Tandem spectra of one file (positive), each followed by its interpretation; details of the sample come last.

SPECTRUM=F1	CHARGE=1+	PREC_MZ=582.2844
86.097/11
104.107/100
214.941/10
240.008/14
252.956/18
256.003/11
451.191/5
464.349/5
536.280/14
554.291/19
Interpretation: Losses from the precursor: CO to 554.291, CH2O2 to 536.280. Low-mass fragments fit 104.107 C5H14NO+, 86.097 C5H12N+. Possible markers: 104.107 (choline).

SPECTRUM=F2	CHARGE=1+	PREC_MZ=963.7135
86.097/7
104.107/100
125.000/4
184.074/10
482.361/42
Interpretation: Ion formula probably C48H105N2O12P2+.
Peaks: 482.361 C24H53NO6P+; 184.074 C5H15NO4P+; 104.107 C5H14NO+; 86.097 C5H12N+

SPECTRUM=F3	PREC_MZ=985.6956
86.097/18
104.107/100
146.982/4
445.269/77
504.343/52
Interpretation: Ion formula probably C48H104N2NaO12P2+.
Peaks: 504.343 C24H52NNaO6P+; 104.107 C5H14NO+; 86.097 C5H12N+

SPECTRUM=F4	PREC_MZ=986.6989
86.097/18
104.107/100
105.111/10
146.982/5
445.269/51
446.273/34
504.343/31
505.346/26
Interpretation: Ion formula probably C48H104N2NaO12P2+. What was isolated is the M+1 isotope of that ion.

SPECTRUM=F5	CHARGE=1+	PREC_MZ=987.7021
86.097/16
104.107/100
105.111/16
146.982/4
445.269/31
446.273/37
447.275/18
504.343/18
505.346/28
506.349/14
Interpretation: Ion formula probably C48H104N2NaO12P2+. What was isolated is the M+2 isotope of that ion.

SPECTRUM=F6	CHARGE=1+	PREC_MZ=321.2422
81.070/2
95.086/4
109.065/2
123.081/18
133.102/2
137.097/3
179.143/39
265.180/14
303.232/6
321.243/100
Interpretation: Tentatively the lipid FA 20:4;O (C20H32O3, [M+H]+).
Peaks: 321.243 C20H33O3+ (precursor); 303.232 C20H31O2+ loss of H2O; 265.180 C16H25O3+ loss of C4H8; 179.143 C12H19O+; 137.097 C9H13O+; 133.102 C10H13+; 123.081 C8H11O+; 109.065 C7H9O+; 95.086 C7H11+; 81.070 C6H9+

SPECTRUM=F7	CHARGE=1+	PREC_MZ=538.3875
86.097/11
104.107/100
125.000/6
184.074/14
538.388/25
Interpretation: Tentatively the lipid LPC 19:0 (C27H56NO7P, [M+H]+).
Peaks: 538.388 C27H57NO7P+ (precursor); 184.074 C5H15NO4P+; 125.000 C2H6O4P+; 104.107 C5H14NO+; 86.097 C5H12N+

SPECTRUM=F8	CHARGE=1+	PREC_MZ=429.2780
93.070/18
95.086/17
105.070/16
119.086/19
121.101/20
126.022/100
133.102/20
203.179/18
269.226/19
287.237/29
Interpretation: Tentatively the lipid FA 20:4 amide of taurine (C22H37NO4S, [M+NH4]+).
Peaks: 287.237 C20H31O+; 269.226 C20H29+; 203.179 C15H23+; 133.102 C10H13+; 126.022 C2H8NO3S+; 121.101 C9H13+; 119.086 C9H11+; 105.070 C8H9+; 95.086 C7H11+; 93.070 C7H9+

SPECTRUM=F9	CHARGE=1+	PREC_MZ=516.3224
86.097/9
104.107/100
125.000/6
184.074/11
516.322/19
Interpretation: Low-mass fragments fit 104.107 C5H14NO+, 86.097 C5H12N+. Possible markers: 104.107 (choline).

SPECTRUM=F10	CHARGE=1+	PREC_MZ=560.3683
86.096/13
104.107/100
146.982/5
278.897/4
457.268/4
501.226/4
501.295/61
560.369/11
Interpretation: Likely the lipid LPC 19:0 (C27H56NO7P, [M+Na]+).
Peaks: 560.369 C27H56NNaO7P+ (precursor); 501.295 C24H47NaO7P+ loss of C3H9N; 146.982 C2H5NaO4P+; 104.107 C5H14NO+; 86.096 C5H12N+

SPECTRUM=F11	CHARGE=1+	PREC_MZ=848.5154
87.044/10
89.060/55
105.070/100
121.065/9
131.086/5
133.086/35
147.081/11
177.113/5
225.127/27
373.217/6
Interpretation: Likely formula C46H70O13 ([M+NH4]+, ion C46H74NO13+).
Peaks: 373.217 C26H29O2+; 225.127 C16H17O+; 147.081 C10H11O+; 131.086 C10H11+; 121.065 C8H9O+; 105.070 C8H9+; 87.044 C4H7O2+
Possible structures for C46H70O13 [M+NH4]+ (probability): 0.11 CC(OCCOCCOCCOCCOCCOCCOCCOCCOCCOCCOCCOCCOc1ccc(C(C)c2ccccc2)cc1)c1ccccc1 (in silico); 0.89 none of these

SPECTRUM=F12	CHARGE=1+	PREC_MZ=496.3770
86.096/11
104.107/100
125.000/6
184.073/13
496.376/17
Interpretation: Likely the lipid LPC O-17:0 (C25H54NO6P, [M+H]+).
Peaks: 496.376 C25H55NO6P+ (precursor); 184.073 C5H15NO4P+; 125.000 C2H6O4P+; 104.107 C5H14NO+; 86.096 C5H12N+

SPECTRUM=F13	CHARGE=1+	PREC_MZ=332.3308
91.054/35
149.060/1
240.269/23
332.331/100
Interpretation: Tentatively Benzyl-dimethyl-tetradecylammonium, CCCCCCCCCCCCCC[N+](C)(C)Cc1ccccc1 or a related isomer (C23H42N, [M]+).
Peaks: 332.331 C23H42N+ (precursor); 240.269 C16H34N+ loss of C7H8; 91.054 C7H7+
Possible structures (probability): 0.58 Benzyl-dimethyl-tetradecylammonium, CCCCCCCCCCCCCC[N+](C)(C)Cc1ccccc1 as [M]+; 0.04 Piptamine(antibiotic), CCCCCCCCCCCCCCCN(C)Cc1ccccc1 as [M+H]+; 0.04 N-benzylhexadecan-1-amine, CCCCCCCCCCCCCCCCNCc1ccccc1 as [M+H]+; 0.34 none of these

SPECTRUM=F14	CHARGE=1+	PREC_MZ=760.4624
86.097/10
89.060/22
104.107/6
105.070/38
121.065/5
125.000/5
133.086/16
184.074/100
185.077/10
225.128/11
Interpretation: Low-mass fragments fit 133.086 C6H13O3+, 105.070 C8H9+, 104.107 C5H14NO+, 89.060 C4H9O2+, 86.097 C5H12N+. Possible markers: 133.086 (polyethylene glycol unit), 89.060 (polyethylene glycol unit).

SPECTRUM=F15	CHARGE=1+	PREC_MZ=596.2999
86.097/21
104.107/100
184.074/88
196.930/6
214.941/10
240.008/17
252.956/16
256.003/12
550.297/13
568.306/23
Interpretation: Losses from the precursor: CO to 568.306. Low-mass fragments fit 104.107 C5H14NO+, 86.097 C5H12N+. Possible markers: 104.107 (choline).

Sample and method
Acquired on: Q Exactive
Preparation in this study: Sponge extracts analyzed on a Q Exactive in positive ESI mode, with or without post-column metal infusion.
Sample: material: sponge extract; method: positive mode, no metal infusion
Project: 06102022 QE pos-mode
